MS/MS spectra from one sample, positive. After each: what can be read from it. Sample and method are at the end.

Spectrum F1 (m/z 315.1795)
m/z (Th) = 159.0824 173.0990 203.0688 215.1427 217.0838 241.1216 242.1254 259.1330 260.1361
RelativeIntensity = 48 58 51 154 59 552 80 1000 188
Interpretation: Likely calcium adduct ion: CaC13H32O4Na+. Eluted at 963 s.

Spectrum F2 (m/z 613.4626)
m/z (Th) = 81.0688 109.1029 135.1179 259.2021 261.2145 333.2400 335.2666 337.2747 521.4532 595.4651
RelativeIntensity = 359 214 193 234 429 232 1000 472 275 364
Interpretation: Best ion formula, uncertain: C35H65O8+. This scan alone may not settle the call. Eluted at 1408 s.

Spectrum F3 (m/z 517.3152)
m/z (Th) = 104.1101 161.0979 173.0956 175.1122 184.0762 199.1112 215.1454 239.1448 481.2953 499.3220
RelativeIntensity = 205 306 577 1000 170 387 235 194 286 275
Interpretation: Best ion formula, uncertain: C30H45O7+. Eluted at 951 s.
Peak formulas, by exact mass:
161.0979 = C11H13O+
173.0956 = C12H13O+
175.1122 = C12H15O+
199.1112 = C14H15O+
215.1454 = C15H19O+
239.1448 = C17H19O+
481.2953 = C30H41O5+

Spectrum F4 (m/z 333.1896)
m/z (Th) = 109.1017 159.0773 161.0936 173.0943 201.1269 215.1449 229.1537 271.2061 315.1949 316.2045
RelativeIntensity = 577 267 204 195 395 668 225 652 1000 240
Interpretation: Likely calcium adduct ion: CaC14H30N4ONa+. Eluted at 840 s.

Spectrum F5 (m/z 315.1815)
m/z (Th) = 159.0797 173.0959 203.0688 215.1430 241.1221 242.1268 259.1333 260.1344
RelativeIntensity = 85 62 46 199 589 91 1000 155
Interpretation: Likely calcium adduct ion: CaC13H32O4Na+. Eluted at 965 s.

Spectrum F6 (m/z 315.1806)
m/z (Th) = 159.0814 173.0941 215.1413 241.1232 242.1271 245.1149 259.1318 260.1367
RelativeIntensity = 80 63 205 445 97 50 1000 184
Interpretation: Likely calcium adduct ion: CaC13H32O4Na+. Eluted at 962 s.

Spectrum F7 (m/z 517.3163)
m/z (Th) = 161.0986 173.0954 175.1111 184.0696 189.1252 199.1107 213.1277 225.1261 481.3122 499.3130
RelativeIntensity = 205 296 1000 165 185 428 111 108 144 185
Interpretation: Best ion formula, uncertain: C30H45O7+. Eluted at 951 s.
Peak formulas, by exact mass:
173.0954 = C12H13O+
175.1111 = C12H15O+
189.1252 = C13H17O+
199.1107 = C14H15O+
213.1277 = C15H17O+
225.1261 = C16H17O+

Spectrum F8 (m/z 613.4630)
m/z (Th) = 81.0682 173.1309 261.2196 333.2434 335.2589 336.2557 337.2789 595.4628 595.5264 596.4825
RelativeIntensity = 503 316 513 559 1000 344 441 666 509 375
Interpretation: Best ion formula, uncertain: C35H65O8+. This scan alone may not settle the call. Eluted at 1409 s.
Peak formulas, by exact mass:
81.0682 = C6H9+
173.1309 = C13H17+
261.2196 = C18H29O+
333.2434 = C21H33O3+
335.2589 = C21H35O3+
595.4628 = C35H63O7+
Ranked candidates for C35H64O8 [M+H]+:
Annomuricin B, CCCCCCCCCCCCC(O)C1CCC(C(O)CCCC(O)C(O)CCCCCC(O)CC2=CC(C)OC2=O)O1: 0.24
CCCCCCCCCCCCC(O)C1CCC(C(O)CCCCC(O)CCCCCC(O)CC2=CC(C)(O)OC2=O)O1: 0.12
CCCCCCCCC(O)C(O)CCC(O)C1CCC(C(O)CCCCCCCCCCC(O)CC2=CC(C)OC2=O)O1: 0.03
something else: 0.61

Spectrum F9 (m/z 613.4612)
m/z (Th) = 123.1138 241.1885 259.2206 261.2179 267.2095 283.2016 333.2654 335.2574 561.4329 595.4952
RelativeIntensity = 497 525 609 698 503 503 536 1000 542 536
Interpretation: Best ion formula, uncertain: C35H65O8+. This scan alone may not settle the call. Eluted at 1338 s.

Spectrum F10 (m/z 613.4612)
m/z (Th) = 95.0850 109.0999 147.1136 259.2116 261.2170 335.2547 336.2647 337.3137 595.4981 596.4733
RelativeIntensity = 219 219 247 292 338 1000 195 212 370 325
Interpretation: Best ion formula, uncertain: C35H65O8+. This scan alone may not settle the call. Eluted at 1409 s.

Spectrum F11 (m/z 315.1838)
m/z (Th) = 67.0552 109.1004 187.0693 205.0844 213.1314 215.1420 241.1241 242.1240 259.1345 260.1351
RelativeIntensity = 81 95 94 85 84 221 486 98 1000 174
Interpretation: Likely calcium adduct ion: CaC16H30NONa+. Eluted at 959 s.

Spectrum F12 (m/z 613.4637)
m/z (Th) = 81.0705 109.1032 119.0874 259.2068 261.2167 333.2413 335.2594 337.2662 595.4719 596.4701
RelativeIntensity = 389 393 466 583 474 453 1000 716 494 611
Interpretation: Best ion formula, uncertain: C35H65O8+. This scan alone may not settle the call. Eluted at 1406 s.

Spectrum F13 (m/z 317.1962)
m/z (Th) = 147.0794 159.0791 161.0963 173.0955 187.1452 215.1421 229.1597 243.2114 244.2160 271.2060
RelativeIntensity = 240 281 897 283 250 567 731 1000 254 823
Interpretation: Best ion formula, uncertain: C16H29O6+. The call may need more than this one scan. Eluted at 917 s.

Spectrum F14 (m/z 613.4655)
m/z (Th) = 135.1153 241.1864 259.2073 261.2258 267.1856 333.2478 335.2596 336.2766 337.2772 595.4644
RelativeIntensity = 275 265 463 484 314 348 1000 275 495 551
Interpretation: Best ion formula, uncertain: C35H65O8+. This scan alone may not settle the call. Eluted at 1337 s.

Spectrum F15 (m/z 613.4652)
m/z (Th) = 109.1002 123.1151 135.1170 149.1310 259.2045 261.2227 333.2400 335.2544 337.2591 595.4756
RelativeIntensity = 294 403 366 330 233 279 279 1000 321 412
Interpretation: Best ion formula, uncertain: C35H65O8+. This scan alone may not settle the call. Eluted at 1406 s.
Peak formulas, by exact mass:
109.1002 = C8H13+
123.1151 = C9H15+
135.1170 = C10H15+
149.1310 = C11H17+
259.2045 = C18H27O+
261.2227 = C18H29O+
333.2400 = C21H33O3+
335.2544 = C21H35O3+
Ranked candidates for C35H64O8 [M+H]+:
Annomuricin B, CCCCCCCCCCCCC(O)C1CCC(C(O)CCCC(O)C(O)CCCCCC(O)CC2=CC(C)OC2=O)O1: 0.24
CCCCCCCCCCCCC(O)C1CCC(C(O)CCCCC(O)CCCCCC(O)CC2=CC(C)(O)OC2=O)O1: 0.12
CCCCCCCCC(O)C(O)CCC(O)C1CCC(C(O)CCCCCCCCCCC(O)CC2=CC(C)OC2=O)O1: 0.03
something else: 0.61

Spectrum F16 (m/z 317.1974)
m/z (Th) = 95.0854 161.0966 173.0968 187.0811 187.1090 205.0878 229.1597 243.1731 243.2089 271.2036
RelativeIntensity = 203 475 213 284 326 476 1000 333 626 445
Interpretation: Best ion formula, uncertain: C16H29O6+. This scan alone may not settle the call. Much of the strong signal is not assigned to this ion. Eluted at 928 s.

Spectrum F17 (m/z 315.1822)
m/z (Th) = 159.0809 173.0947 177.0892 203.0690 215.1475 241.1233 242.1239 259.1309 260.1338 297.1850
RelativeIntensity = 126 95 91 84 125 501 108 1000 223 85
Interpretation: Likely calcium adduct ion: CaC13H32O4Na+. Eluted at 960 s.

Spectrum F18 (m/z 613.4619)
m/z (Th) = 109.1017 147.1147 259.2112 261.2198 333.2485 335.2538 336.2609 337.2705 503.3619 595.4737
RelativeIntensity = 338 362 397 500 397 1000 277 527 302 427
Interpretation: Best ion formula, uncertain: C35H65O8+. This scan alone may not settle the call. Eluted at 1407 s.

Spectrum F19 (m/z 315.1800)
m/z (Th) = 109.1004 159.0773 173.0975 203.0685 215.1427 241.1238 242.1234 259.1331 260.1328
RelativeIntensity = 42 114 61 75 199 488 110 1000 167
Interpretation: Likely calcium adduct ion: CaC13H32O4Na+. Eluted at 961 s.

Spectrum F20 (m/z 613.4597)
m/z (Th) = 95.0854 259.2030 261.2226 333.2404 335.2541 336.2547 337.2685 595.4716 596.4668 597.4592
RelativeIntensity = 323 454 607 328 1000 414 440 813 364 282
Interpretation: Best ion formula, uncertain: C35H65O8+. This scan alone may not settle the call. Eluted at 1411 s.

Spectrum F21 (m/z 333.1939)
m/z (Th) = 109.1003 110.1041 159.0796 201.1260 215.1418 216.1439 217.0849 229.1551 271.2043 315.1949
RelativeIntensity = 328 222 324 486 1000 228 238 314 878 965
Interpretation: Likely calcium adduct ion: CaC14H30N4ONa+. Eluted at 839 s.

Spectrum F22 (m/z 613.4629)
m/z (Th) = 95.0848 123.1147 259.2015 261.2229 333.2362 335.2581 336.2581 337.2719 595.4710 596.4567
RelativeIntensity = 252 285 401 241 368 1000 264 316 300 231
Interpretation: Best ion formula, uncertain: C35H65O8+. This scan alone may not settle the call. Eluted at 1407 s.

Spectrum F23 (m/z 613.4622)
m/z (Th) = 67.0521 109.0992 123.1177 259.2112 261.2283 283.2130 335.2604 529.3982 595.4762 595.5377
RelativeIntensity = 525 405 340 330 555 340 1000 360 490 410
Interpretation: Best ion formula, uncertain: C35H65O8+. This scan alone may not settle the call. Eluted at 1336 s.

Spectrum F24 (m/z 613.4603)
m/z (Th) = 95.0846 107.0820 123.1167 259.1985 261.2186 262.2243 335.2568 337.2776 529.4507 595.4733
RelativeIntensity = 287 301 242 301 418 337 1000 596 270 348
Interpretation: Best ion formula, uncertain: C35H65O8+. This scan alone may not settle the call. Eluted at 1407 s.

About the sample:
Sample origin: Eremophila neglecta
MS platform: micrOTOF-Q II
Run details: setting: eremean; phylogenetic clade: h; material: leaf extract
Data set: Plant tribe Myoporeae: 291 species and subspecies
